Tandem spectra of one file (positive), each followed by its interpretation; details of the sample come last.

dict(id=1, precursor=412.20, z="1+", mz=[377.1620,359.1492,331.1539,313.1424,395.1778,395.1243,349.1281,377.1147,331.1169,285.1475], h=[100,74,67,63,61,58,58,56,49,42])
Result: No confident match or formula. Retention 290 s.

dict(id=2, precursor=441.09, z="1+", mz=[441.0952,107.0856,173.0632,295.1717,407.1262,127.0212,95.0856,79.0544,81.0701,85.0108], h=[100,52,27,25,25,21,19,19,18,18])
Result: Small ions: 107.0856 C8H11+, 95.0856 C7H11+, 81.0701 C6H9+, 79.0544 C6H7+. Retention 279 s.

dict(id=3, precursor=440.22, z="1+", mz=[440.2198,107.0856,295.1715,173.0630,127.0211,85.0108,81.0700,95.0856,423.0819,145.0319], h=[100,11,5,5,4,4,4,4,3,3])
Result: Small ions: 107.0856 C8H11+, 95.0856 C7H11+, 81.0700 C6H9+. Retention 278 s.

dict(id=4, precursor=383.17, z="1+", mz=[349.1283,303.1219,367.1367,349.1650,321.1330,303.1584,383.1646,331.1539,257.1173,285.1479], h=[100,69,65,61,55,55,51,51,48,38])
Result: Unassigned. Retention 287 s.

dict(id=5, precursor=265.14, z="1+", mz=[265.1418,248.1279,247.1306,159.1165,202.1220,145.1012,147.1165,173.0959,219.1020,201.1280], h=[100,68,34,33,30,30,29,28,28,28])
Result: No annotation. Retention 288 s.

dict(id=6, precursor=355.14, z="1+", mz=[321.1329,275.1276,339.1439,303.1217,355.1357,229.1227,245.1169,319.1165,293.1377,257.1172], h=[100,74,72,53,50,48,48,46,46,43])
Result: Likely calcium adduct ion: CaC14H28O6Na+. Estimated probability 0.67. Retention 288 s.

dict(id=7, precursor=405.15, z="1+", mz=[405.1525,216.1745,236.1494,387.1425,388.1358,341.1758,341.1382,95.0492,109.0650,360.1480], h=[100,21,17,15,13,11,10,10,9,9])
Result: Small ions: 109.0650 C7H9O+, 95.0492 C6H7O+. Retention 278 s.

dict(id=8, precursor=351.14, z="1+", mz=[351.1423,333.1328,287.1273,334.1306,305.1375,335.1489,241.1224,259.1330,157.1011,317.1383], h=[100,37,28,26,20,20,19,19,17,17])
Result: Reads as metal adduct ion. Estimated probability 0.55. Retention 289 s.

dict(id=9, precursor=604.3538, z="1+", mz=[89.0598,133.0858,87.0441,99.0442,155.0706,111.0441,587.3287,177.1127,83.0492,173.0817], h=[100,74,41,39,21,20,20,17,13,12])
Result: Small ions: 155.0706 C8H11O3+, 111.0441 C6H7O2+, 99.0442 C5H7O2+, 89.0598 C4H9O2+, 87.0441 C4H7O2+. Retention 264 s.

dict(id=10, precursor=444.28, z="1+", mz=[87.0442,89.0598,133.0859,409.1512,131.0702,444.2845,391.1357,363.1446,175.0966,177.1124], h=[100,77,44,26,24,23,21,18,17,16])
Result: Small ions: 133.0859 C6H13O3+, 89.0598 C4H9O2+, 87.0442 C4H7O2+. Retention 287 s.

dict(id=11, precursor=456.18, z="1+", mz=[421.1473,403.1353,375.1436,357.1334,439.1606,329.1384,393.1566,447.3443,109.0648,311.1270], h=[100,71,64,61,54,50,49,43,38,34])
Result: Small ions: 109.0648 C7H9O+. Retention 267 s.

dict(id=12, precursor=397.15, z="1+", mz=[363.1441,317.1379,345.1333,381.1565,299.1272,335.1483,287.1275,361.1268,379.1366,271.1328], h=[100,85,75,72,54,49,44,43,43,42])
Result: Reads as metal adduct ion. Estimated probability 0.77. Retention 268 s.

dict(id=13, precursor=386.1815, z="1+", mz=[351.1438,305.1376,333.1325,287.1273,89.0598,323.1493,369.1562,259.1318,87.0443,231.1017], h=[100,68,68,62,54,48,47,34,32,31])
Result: Small ions: 89.0598 C4H9O2+, 87.0443 C4H7O2+. Retention 287 s.

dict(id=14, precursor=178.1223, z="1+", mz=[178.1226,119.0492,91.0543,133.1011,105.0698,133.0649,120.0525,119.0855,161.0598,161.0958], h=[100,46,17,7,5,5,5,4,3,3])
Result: Small ions: 133.1011 C10H13+, 119.0855 C9H11+, 105.0698 C8H9+, 91.0543 C7H7+. Retention 285 s.

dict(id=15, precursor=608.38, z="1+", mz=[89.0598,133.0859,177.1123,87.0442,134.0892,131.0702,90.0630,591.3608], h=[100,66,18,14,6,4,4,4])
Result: Small ions: 133.0859 C6H13O3+, 89.0598 C4H9O2+, 87.0442 C4H7O2+. Retention 274 s.

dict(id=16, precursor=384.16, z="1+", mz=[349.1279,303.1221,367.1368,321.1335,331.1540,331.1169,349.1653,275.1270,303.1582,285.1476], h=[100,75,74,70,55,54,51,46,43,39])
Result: Likely calcium adduct ion: CaC13H32N2O6S+. Estimated probability 0.72. Retention 281 s.

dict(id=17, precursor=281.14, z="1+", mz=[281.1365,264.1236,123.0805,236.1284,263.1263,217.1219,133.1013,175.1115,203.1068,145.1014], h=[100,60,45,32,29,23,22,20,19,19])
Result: Likely calcium adduct ion: CaC12H23N3O2+. Estimated probability 0.51. Retention 278 s.

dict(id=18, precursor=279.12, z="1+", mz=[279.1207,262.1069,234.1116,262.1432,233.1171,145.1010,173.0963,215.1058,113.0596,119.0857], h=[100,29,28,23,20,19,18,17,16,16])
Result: Small ions: 119.0857 C9H11+. Retention 286 s.

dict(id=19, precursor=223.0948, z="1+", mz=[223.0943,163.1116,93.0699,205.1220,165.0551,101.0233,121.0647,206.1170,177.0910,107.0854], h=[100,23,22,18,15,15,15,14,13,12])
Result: Small ions: 107.0854 C8H11+, 101.0233 C4H5O3+, 93.0699 C7H9+. Retention 265 s.

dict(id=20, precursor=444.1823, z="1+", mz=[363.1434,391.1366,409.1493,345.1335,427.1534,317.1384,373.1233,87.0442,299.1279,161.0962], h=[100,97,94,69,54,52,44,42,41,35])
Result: Small ions: 87.0442 C4H7O2+. Retention 272 s.

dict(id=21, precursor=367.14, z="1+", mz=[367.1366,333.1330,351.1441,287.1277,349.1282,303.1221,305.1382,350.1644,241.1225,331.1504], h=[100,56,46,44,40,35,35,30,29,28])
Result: Reads as metal adduct ion. Estimated probability 0.66. Retention 281 s.

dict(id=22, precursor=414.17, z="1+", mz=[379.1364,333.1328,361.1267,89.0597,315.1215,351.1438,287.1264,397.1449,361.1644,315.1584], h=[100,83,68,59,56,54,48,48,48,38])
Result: Reads as metal adduct ion. Estimated probability 0.71. Retention 286 s.

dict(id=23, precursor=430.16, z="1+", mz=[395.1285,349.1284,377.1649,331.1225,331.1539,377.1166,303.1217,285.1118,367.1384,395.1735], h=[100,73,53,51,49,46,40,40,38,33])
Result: Unknown. Retention 265 s.

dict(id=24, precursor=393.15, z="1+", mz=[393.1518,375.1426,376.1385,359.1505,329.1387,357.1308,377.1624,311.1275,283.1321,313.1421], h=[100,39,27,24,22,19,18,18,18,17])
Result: Unassigned. Retention 272 s.

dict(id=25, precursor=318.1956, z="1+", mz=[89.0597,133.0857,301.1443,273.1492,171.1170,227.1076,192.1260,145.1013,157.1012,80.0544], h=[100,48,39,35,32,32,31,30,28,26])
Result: Small ions: 171.1170 C13H15+, 157.1012 C12H13+, 145.1013 C11H13+, 89.0597 C4H9O2+. Retention 283 s.

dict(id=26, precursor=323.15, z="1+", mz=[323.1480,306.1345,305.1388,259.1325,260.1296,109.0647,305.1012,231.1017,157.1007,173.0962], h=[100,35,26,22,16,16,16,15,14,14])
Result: Likely calcium adduct ion: CaC14H28O4Na+. Estimated probability 0.58. Retention 267 s.

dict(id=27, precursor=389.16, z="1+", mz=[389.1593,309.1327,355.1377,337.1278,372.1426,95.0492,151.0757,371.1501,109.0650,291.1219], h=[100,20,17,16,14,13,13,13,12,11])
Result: Small ions: 109.0650 C7H9O+, 95.0492 C6H7O+. Retention 281 s.

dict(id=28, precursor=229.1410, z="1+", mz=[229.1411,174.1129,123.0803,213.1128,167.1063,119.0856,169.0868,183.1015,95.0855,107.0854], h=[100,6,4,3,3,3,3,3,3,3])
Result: Small ions: 174.1129 C8H16NO3+, 169.0868 C9H13O3+. Retention 270 s.

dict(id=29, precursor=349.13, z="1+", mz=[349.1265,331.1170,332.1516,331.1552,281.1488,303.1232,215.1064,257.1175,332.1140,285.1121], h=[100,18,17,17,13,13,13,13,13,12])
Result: Likely calcium adduct ion: CaC16H22N4ONa+. Estimated probability 0.56. Retention 269 s.

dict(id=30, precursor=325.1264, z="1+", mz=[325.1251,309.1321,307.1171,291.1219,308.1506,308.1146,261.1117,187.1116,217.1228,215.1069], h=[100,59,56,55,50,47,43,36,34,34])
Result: Likely calcium adduct ion: CaC13H26O5Na+. Estimated probability 0.65. Retention 273 s.

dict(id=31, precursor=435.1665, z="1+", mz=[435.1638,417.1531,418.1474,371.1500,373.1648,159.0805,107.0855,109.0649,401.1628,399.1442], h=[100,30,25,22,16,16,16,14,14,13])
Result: Small ions: 109.0649 C7H9O+, 107.0855 C8H11+. Retention 271 s.

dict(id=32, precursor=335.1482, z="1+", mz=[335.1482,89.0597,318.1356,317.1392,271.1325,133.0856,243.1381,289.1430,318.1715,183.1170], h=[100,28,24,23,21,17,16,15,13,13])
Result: Small ions: 89.0597 C4H9O2+. Retention 275 s.

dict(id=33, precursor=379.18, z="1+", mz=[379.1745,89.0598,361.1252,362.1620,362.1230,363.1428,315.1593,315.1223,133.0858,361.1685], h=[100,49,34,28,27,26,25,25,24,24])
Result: Small ions: 89.0598 C4H9O2+. Retention 282 s.

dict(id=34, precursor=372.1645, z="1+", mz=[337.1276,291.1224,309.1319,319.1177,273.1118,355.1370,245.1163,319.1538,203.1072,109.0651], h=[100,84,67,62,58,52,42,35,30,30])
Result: Small ions: 109.0651 C7H9O+. Retention 270 s.

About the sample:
Source given for the study: environmental samples
Instrument: Q Exactive
Study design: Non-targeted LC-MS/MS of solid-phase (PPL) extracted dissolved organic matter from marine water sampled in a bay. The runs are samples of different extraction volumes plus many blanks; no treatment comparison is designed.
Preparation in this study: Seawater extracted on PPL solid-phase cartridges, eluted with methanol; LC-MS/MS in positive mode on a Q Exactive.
Method: positive mode
Extract: PPL solid-phase extraction
Material: seawater dissolved organic matter
Data set: Marine DOM Hawaii K-Bay Survey
